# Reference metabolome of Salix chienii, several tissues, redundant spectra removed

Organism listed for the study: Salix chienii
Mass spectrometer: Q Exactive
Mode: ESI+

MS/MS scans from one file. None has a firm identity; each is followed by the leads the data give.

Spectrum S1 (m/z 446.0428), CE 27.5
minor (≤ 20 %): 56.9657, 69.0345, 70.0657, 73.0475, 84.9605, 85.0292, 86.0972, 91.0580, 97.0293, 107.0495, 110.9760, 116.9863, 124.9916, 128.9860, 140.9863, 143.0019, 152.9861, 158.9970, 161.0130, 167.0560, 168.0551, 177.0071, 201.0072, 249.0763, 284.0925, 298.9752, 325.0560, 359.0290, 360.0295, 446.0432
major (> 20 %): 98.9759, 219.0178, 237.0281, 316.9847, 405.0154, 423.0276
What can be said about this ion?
Fragments with one fitting formula: 107.0495 C7H7O+, 97.0293 C5H5O2+, 86.0972 C5H12N+, 85.0292 C4H5O2+. No confident formula. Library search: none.

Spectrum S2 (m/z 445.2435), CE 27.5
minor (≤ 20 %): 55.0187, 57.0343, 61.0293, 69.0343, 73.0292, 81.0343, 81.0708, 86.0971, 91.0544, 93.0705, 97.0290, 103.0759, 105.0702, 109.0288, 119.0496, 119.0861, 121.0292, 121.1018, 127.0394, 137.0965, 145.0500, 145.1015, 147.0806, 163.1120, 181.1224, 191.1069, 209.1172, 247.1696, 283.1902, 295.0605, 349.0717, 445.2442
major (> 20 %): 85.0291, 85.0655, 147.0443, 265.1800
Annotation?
Best ion formula, uncertain: C22H37O9+.
Peak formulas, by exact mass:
m/z 69.0343 C4H5O+
m/z 81.0343 C5H5O+
m/z 81.0708 C6H9+
m/z 85.0291 C4H5O2+
m/z 85.0655 C5H9O+
m/z 91.0544 C7H7+
m/z 97.0290 C5H5O2+
m/z 103.0759 C5H11O2+
m/z 109.0288 C6H5O2+
m/z 119.0496 C8H7O+
m/z 119.0861 C9H11+
m/z 127.0394 C6H7O3+
m/z 145.0500 C6H9O4+
m/z 145.1015 C11H13+
m/z 147.0443 C9H7O2+
m/z 147.0806 C10H11O+
m/z 163.1120 C11H15O+
m/z 181.1224 C11H17O2+
m/z 191.1069 C12H15O2+
m/z 209.1172 C12H17O3+
m/z 247.1696 C16H23O2+
m/z 265.1800 C16H25O3+
m/z 283.1902 C16H27O4+
m/z 445.2442 C22H37O9+ precursor

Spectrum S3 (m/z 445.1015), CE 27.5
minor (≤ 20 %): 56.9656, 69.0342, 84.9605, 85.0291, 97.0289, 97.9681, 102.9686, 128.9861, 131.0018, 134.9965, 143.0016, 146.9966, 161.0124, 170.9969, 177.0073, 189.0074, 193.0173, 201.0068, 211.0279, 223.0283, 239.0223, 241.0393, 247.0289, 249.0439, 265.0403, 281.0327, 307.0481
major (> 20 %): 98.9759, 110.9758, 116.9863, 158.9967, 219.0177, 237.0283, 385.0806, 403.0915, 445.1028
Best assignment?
Likely calcium adduct ion: CaC17H25O11+.

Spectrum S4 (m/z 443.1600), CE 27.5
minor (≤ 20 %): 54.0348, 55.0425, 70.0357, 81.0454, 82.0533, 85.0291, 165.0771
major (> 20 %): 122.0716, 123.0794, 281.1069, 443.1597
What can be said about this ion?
Best ion formula, uncertain: C18H27N4O7S+.
Ranked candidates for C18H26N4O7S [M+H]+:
Cc1ncc(Cn2c(C)c(CCOC3OC(CO)C(O)C(O)C3O)sc2=O)c(N)n1 (in silico), p=0.17
none of these, p=0.83
Peak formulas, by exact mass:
m/z 54.0348 C3H4N+
m/z 81.0454 C4H5N2+
m/z 122.0716 C6H8N3+
m/z 123.0794 C6H9N3+•
m/z 165.0771 C7H9N4O+
m/z 281.1069 C12H17N4O2S+
m/z 443.1597 C18H27N4O7S+ precursor

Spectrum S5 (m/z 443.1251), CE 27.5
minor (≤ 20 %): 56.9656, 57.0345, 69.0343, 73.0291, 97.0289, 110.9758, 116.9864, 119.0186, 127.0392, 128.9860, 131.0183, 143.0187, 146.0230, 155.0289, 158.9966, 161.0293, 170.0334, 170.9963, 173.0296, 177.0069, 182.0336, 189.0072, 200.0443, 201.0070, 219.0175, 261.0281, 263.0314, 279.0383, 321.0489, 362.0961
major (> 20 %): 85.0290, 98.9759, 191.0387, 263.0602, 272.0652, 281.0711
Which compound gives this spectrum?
Fragments with one fitting formula: 127.0392 C6H7O3+, 97.0289 C5H5O2+, 85.0290 C4H5O2+, 73.0291 C3H5O2+, 69.0343 C4H5O+. No confident formula. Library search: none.

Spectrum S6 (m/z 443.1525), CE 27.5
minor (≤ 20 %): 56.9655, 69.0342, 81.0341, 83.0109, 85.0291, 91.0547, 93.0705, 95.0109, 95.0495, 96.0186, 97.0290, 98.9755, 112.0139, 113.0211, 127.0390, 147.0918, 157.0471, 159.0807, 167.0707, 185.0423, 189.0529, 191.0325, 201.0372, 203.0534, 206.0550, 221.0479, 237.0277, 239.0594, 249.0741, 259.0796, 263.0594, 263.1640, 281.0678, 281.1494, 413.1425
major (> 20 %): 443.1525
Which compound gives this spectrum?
Best ion formula, uncertain: C18H28NaO11+.
Ranked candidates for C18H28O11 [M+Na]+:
COC(=O)C1=COC(OC)C2C(C)OC(OC3OC(CO)C(O)C(O)C3O)CC12, p=0.10
COC(=O)C1=COC(OC2OC(CO)C(O)C(O)C2O)C2C(C)OC(OC)CC12, p=0.03
none of these, p=0.87
Peak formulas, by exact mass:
m/z 69.0342 C4H5O+
m/z 81.0341 C5H5O+
m/z 83.0109 C2H4NaO2+
m/z 85.0291 C4H5O2+
m/z 91.0547 C7H7+
m/z 93.0705 C7H9+
m/z 95.0109 C3H4NaO2+
m/z 95.0495 C6H7O+
m/z 97.0290 C5H5O2+
m/z 113.0211 C3H6NaO3+
m/z 127.0390 C6H7O3+
m/z 157.0471 C5H10NaO4+
m/z 159.0807 C11H11O+
m/z 167.0707 C9H11O3+
m/z 185.0423 C6H10NaO5+
m/z 189.0529 C9H10NaO3+
m/z 191.0325 C8H8NaO4+
m/z 201.0372 C6H10NaO6+
m/z 203.0534 C6H12NaO6+
m/z 206.0550 C9H11NaO4+•
m/z 249.0741 C11H14NaO5+
m/z 259.0796 C9H16NaO7+
m/z 263.1640 C16H23O3+
m/z 413.1425 C17H26NaO10+ (loss of CH2O)
m/z 443.1525 C18H28NaO11+ precursor

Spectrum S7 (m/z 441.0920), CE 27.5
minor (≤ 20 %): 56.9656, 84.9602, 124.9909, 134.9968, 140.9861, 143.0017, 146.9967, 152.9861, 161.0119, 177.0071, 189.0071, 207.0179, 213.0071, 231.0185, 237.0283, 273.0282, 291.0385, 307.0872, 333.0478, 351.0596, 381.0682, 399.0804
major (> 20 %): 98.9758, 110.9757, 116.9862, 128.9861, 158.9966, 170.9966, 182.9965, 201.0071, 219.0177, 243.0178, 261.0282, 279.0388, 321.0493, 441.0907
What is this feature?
Likely metal adduct ion.

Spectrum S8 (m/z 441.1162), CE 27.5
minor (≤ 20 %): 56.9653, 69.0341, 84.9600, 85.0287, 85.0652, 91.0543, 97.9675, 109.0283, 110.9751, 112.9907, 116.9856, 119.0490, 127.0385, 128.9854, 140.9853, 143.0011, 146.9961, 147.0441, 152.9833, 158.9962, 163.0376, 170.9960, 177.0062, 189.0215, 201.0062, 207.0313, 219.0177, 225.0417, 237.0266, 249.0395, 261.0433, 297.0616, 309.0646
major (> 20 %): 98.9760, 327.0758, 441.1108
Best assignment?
Fragments with one fitting formula: 91.0543 C7H7+, 85.0652 C5H9O+, 85.0287 C4H5O2+, 69.0341 C4H5O+. Often a marker: 91.0543 (benzyl or tropylium); isomers are possible. No confident formula. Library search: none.

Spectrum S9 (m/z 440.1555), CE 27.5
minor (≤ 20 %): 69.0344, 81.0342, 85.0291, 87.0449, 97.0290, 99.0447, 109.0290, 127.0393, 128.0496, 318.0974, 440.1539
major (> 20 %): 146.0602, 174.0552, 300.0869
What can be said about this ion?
Best ion formula, uncertain: C20H26NO10+.
Peak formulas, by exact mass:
m/z 69.0344 C4H5O+
m/z 85.0291 C4H5O2+
m/z 97.0290 C5H5O2+
m/z 109.0290 C6H5O2+
m/z 127.0393 C6H7O3+
m/z 128.0496 C9H6N+
m/z 146.0602 C9H8NO+
m/z 174.0552 C10H8NO2+
m/z 318.0974 C16H16NO6+
m/z 440.1539 C20H26NO10+ precursor

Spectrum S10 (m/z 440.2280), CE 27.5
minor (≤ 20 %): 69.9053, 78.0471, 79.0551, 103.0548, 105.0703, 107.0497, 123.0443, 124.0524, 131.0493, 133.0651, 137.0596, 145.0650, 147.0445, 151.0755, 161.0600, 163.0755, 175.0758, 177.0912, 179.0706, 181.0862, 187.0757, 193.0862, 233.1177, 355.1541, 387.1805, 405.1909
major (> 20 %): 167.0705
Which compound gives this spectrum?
Tentatively 5,5'-Dimethoxysecoisolariciresinol, COc1cc(CC(CO)C(CO)Cc2cc(OC)c(O)c(OC)c2)cc(OC)c1O (C22H30O8, [M+NH4]+). Class: Dibenzylbutane lignans.
Ranked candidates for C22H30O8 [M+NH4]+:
5,5'-Dimethoxysecoisolariciresinol, COc1cc(CC(CO)C(CO)Cc2cc(OC)c(O)c(OC)c2)cc(OC)c1O, p=0.53
none of these, p=0.47
Peak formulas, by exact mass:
m/z 105.0703 C8H9+
m/z 107.0497 C7H7O+
m/z 123.0443 C7H7O2+
m/z 131.0493 C9H7O+
m/z 133.0651 C9H9O+
m/z 161.0600 C10H9O2+
m/z 163.0755 C10H11O2+
m/z 167.0705 C9H11O3+
m/z 193.0862 C11H13O3+
m/z 355.1541 C21H23O5+ (loss of CH11NO3)
m/z 387.1805 C22H27O6+ (loss of 2 H2O + NH3)
m/z 405.1909 C22H29O7+ (loss of H2O + NH3)

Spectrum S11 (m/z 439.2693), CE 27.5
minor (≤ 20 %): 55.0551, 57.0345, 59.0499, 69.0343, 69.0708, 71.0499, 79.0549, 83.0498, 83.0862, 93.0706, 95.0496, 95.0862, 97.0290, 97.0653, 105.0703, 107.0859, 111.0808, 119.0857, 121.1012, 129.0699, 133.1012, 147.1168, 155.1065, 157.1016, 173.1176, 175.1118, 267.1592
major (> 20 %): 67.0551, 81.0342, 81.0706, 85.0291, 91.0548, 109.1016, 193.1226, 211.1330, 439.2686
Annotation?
Ion C24H39O7+, likely [M+H]+ of C24H38O7; structure open.
Peak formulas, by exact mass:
m/z 55.0551 C4H7+
m/z 57.0345 C3H5O+
m/z 59.0499 C3H7O+
m/z 67.0551 C5H7+
m/z 69.0343 C4H5O+
m/z 69.0708 C5H9+
m/z 71.0499 C4H7O+
m/z 79.0549 C6H7+
m/z 81.0342 C5H5O+
m/z 81.0706 C6H9+
m/z 83.0498 C5H7O+
m/z 83.0862 C6H11+
m/z 85.0291 C4H5O2+
m/z 91.0548 C7H7+
m/z 93.0706 C7H9+
m/z 95.0496 C6H7O+
m/z 95.0862 C7H11+
m/z 97.0290 C5H5O2+
m/z 97.0653 C6H9O+
m/z 105.0703 C8H9+
m/z 107.0859 C8H11+
m/z 109.1016 C8H13+
m/z 111.0808 C7H11O+
m/z 119.0857 C9H11+
m/z 121.1012 C9H13+
m/z 129.0699 C10H9+
m/z 133.1012 C10H13+
m/z 147.1168 C11H15+
m/z 155.1065 C9H15O2+
m/z 157.1016 C12H13+
m/z 173.1176 C9H17O3+
m/z 175.1118 C12H15O+
m/z 193.1226 C12H17O2+
m/z 211.1330 C12H19O3+
m/z 267.1592 C15H23O4+
m/z 439.2686 C24H39O7+ precursor

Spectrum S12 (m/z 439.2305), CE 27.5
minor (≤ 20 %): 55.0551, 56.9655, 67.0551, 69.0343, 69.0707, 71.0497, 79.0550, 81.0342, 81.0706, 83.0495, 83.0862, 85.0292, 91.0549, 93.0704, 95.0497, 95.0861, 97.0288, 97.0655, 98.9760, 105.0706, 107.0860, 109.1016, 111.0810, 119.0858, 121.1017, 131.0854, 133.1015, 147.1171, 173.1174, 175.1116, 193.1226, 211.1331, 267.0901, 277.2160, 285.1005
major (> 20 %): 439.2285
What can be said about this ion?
Fragments with one fitting formula: 147.1171 C11H15+, 133.1015 C10H13+, 131.0854 C10H11+, 121.1017 C9H13+, 119.0858 C9H11+, 111.0810 C7H11O+, 109.1016 C8H13+, 107.0860 C8H11+, 105.0706 C8H9+, 97.0655 C6H9O+, 97.0288 C5H5O2+, 95.0861 C7H11+, 95.0497 C6H7O+, 93.0704 C7H9+, 91.0549 C7H7+, 85.0292 C4H5O2+, 83.0862 C6H11+, 83.0495 C5H7O+, 81.0706 C6H9+, 81.0342 C5H5O+, 79.0550 C6H7+, 71.0497 C4H7O+, 69.0707 C5H9+, 69.0343 C4H5O+, 67.0551 C5H7+. Often a marker: 91.0549 (benzyl or tropylium); isomers are possible. Formula candidates: C27H35O3S+, score 0.23; C21H36NaO8+, score 0.16. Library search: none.

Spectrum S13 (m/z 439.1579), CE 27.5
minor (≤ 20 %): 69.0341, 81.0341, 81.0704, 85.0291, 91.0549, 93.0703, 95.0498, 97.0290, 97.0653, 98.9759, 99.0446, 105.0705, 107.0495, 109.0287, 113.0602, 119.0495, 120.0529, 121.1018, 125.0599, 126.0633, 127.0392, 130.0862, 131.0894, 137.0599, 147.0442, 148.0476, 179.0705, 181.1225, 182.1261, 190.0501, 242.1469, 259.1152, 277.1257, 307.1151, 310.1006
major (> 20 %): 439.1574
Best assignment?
Mass differences fit C5H8O4 to 307.1151. Fragments with one fitting formula: 127.0392 C6H7O3+, 125.0599 C7H9O2+, 121.1018 C9H13+, 113.0602 C6H9O2+, 109.0287 C6H5O2+, 107.0495 C7H7O+, 105.0705 C8H9+, 99.0446 C5H7O2+, 97.0653 C6H9O+, 97.0290 C5H5O2+, 95.0498 C6H7O+, 93.0703 C7H9+, 91.0549 C7H7+, 85.0291 C4H5O2+, 81.0704 C6H9+, 81.0341 C5H5O+, 69.0341 C4H5O+. Often a marker: 91.0549 (benzyl or tropylium); isomers are possible. No confident formula. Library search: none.

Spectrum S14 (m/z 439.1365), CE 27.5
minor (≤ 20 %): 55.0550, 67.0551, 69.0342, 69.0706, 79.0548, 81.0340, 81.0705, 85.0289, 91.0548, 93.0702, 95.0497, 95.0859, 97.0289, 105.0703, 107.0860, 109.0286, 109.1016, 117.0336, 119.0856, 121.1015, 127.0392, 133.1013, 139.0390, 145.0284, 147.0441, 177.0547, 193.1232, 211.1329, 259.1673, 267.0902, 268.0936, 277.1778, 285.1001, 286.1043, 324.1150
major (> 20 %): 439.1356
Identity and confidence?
Fragments with one fitting formula: 133.1013 C10H13+, 127.0392 C6H7O3+, 121.1015 C9H13+, 119.0856 C9H11+, 109.1016 C8H13+, 109.0286 C6H5O2+, 107.0860 C8H11+, 105.0703 C8H9+, 97.0289 C5H5O2+, 95.0859 C7H11+, 95.0497 C6H7O+, 93.0702 C7H9+, 91.0548 C7H7+, 85.0289 C4H5O2+, 81.0705 C6H9+, 81.0340 C5H5O+, 79.0548 C6H7+, 69.0706 C5H9+, 69.0342 C4H5O+, 67.0551 C5H7+, 55.0550 C4H7+. Often a marker: 91.0548 (benzyl or tropylium); isomers are possible. No confident formula. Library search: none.

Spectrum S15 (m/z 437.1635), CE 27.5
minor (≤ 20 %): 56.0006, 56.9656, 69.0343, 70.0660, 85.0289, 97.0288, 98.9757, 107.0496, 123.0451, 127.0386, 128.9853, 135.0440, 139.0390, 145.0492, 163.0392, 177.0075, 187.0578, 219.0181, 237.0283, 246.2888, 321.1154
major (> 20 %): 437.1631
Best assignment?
Fragments with one fitting formula: 107.0496 C7H7O+, 97.0288 C5H5O2+, 85.0289 C4H5O2+, 69.0343 C4H5O+. No confident formula. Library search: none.

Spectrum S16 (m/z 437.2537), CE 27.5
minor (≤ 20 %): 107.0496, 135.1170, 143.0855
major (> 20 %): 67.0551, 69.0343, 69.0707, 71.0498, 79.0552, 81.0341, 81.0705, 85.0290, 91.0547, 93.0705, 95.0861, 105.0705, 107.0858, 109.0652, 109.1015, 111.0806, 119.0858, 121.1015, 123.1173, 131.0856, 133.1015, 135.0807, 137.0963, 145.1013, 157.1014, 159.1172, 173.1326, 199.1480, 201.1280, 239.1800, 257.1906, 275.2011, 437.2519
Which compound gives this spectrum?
Ion C24H37O7+, likely [M+H]+ of C24H36O7; structure open.
Peak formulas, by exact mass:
m/z 67.0551 C5H7+
m/z 69.0343 C4H5O+
m/z 69.0707 C5H9+
m/z 71.0498 C4H7O+
m/z 79.0552 C6H7+
m/z 81.0341 C5H5O+
m/z 81.0705 C6H9+
m/z 85.0290 C4H5O2+
m/z 91.0547 C7H7+
m/z 93.0705 C7H9+
m/z 95.0861 C7H11+
m/z 105.0705 C8H9+
m/z 107.0496 C7H7O+
m/z 107.0858 C8H11+
m/z 109.0652 C7H9O+
m/z 109.1015 C8H13+
m/z 111.0806 C7H11O+
m/z 119.0858 C9H11+
m/z 121.1015 C9H13+
m/z 123.1173 C9H15+
m/z 131.0856 C10H11+
m/z 133.1015 C10H13+
m/z 135.0807 C9H11O+
m/z 135.1170 C10H15+
m/z 137.0963 C9H13O+
m/z 143.0855 C11H11+
m/z 145.1013 C11H13+
m/z 157.1014 C12H13+
m/z 159.1172 C12H15+
m/z 173.1326 C13H17+
m/z 199.1480 C15H19+
m/z 201.1280 C14H17O+
m/z 239.1800 C18H23+
m/z 257.1906 C18H25O+
m/z 275.2011 C18H27O2+
m/z 437.2519 C24H37O7+ precursor
